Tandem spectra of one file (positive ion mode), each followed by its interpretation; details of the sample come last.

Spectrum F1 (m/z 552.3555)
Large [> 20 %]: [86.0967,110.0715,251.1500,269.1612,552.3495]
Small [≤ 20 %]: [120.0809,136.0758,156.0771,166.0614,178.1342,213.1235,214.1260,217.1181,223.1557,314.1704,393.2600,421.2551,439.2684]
Fragments with one fitting formula: 156.0771 C6H10N3O2+, 136.0758 C8H10NO+, 120.0809 C8H10N+, 110.0715 C5H8N3+, 86.0967 C5H12N+. Often a marker: 136.0758 (tyrosine immonium), 120.0809 (phenylalanine immonium), 110.0715 (histidine immonium); isomers are possible. It comes off at 2.2 min.

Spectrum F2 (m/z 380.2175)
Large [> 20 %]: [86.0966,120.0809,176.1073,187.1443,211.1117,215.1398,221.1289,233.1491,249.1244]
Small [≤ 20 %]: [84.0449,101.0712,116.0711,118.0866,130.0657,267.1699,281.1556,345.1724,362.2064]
Best ion formula, uncertain: C19H30N3O5+. Another ion of the same compound would help confirm this. It comes off at 2.3 min.
Annotated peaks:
267.1699 C14H23N2O3+
249.1244 C13H17N2O3+
233.1491 C10H21N2O4+
221.1289 C12H17N2O2+
215.1398 C10H19N2O3+
187.1443 C9H19N2O2+
176.1073 C11H14NO+
130.0657 C9H8N+
120.0809 C8H10N+
118.0866 C5H12NO2+
116.0711 C5H10NO2+
101.0712 C4H9N2O+
86.0966 C5H12N+
84.0449 C4H6NO+

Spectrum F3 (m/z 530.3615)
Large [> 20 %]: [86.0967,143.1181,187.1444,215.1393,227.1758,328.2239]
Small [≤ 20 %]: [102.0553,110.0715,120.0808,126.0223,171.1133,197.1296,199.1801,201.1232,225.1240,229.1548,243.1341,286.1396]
Best ion formula, uncertain: C30H48N3O5+. The call may need more than this one scan. It comes off at 2.3 min.
Annotated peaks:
328.2239 C16H30N3O4+
286.1396 C12H20N3O5+
243.1341 C11H19N2O4+
229.1548 C11H21N2O3+
227.1758 C12H23N2O2+
225.1240 C11H17N2O3+
215.1393 C10H19N2O3+
201.1232 C9H17N2O3+
199.1801 C11H23N2O+
197.1296 C10H17N2O2+
187.1444 C9H19N2O2+
171.1133 C8H15N2O2+
143.1181 C7H15N2O+
120.0808 C8H10N+
110.0715 C5H8N3+
102.0553 C4H8NO2+
86.0967 C5H12N+

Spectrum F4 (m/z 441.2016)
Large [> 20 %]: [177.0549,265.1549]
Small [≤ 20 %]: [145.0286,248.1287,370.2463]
Likely Diferuloyl putrescine, COc1cc(C=CC(=O)NCCCCNC(=O)C=Cc2ccc(O)c(OC)c2)ccc1O (C24H28N2O6, [M+H]+). Likely class: Cinnamic acids and derivatives. It comes off at 3.0 min.
Annotated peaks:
265.1549 C14H21N2O3+ (piece *NCCCCNC(=O)C=Cc1ccc(O)c(OC)c1)
248.1287 C14H18NO3+ (piece *CCCCNC(=O)C=Cc1ccc(O)c(OC)c1)
177.0549 C10H9O3+ feruloyl acylium
145.0286 C9H5O2+
Possible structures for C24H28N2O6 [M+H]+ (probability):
Diferuloyl putrescine, COc1cc(C=CC(=O)NCCCCNC(=O)C=Cc2ccc(O)c(OC)c2)ccc1O (84%)
none of these (16%)

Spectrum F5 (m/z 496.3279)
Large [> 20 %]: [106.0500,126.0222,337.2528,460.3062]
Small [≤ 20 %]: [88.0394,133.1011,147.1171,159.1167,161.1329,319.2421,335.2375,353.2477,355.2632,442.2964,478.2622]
Likely Ser-CA, CC(CCC(=O)NC(CO)C(=O)O)C1CCC2C3C(O)CC4CC(O)CCC4(C)C3CC(O)C12C or a close isomer (C27H45NO7, [M+H]+). Likely class: Steroids and steroid derivatives. It comes off at 3.1 min.
Annotated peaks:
460.3062 C27H42NO5+ (loss of 2 H2O)
442.2964 C27H40NO4+ (loss of 3 H2O)
355.2632 C24H35O2+
353.2477 C24H33O2+
337.2528 C24H33O+
335.2375 C24H31O+
319.2421 C24H31+
161.1329 C12H17+
159.1167 C12H15+
147.1171 C11H15+
133.1011 C10H13+
106.0500 C3H8NO3+
88.0394 C3H6NO2+

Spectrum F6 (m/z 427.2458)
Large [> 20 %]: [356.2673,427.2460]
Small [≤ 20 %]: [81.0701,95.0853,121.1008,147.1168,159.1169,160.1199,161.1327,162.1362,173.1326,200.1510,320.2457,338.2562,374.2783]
Composition C24H36NaO5+; not identified further. Another ion of the same compound would help confirm this. It comes off at 3.8 min.

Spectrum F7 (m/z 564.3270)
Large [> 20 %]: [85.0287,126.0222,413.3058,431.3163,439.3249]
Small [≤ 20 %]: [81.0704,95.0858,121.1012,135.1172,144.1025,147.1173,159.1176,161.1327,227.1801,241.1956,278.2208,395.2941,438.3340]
Fragments with one fitting formula: 161.1327 C12H17+, 159.1176 C12H15+, 147.1173 C11H15+, 144.1025 C7H14NO2+, 135.1172 C10H15+, 121.1012 C9H13+, 95.0858 C7H11+, 85.0287 C4H5O2+, 81.0704 C6H9+. It comes off at 3.8 min.

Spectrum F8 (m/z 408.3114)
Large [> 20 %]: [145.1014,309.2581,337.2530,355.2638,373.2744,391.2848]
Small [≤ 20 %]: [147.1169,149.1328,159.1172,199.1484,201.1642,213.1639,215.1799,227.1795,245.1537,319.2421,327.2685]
Tentatively 7alpha-hydroxy-3-oxo-5beta-cholan-24-oate, CC(CCC(=O)O)C1CCC2C3C(O)CC4CC(=O)CCC4(C)C3CCC12C or a related isomer (C24H38O4, [M+NH4]+). Likely class: Steroids and steroid derivatives. It comes off at 5.1 min.
Annotated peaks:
391.2848 C24H39O4+ (loss of NH3)
373.2744 C24H37O3+ (loss of H2O + NH3)
355.2638 C24H35O2+ (loss of 2 H2O + NH3)
337.2530 C24H33O+ (loss of H9NO3)
327.2685 C23H35O+ (loss of CH7NO3)
319.2421 C24H31+ (loss of H11NO4)
309.2581 C23H33+ (loss of CH9NO4)
215.1799 C16H23+
213.1639 C16H21+
201.1642 C15H21+
199.1484 C15H19+
159.1172 C12H15+
149.1328 C11H17+
147.1169 C11H15+
145.1014 C11H13+
Possible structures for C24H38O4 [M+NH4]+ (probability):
Apocholic acid, CC(CCC(=O)O)C1CCC2=C3CCC4CC(O)CCC4(C)C3CC(O)C21C (30%)
7alpha-hydroxy-3-oxo-5beta-cholan-24-oate, CC(CCC(=O)O)C1CCC2C3C(O)CC4CC(=O)CCC4(C)C3CCC12C (12%)
none of these (58%)

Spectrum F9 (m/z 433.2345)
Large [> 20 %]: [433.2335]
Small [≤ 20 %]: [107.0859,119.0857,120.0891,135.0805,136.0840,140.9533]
Formula candidates: C23H33N2O6+ (score 0.34, explains 93%). Fragments with one fitting formula: 135.0805 C9H11O+, 119.0857 C9H11+, 107.0859 C8H11+. It comes off at 5.2 min.

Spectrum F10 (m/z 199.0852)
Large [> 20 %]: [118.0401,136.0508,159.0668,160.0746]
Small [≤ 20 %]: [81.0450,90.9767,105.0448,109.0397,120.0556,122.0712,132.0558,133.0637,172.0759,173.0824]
Fragments with one fitting formula: 159.0668 C8H7N4+, 132.0558 C7H6N3+, 109.0397 C5H5N2O+, 81.0450 C4H5N2+. It comes off at 8.2 min.

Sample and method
Species: Mus musculus
Mass spectrometer: Q Exactive
Sample metadata: material: feces
Project: IHCair BSH mouse fecal QE
Tags: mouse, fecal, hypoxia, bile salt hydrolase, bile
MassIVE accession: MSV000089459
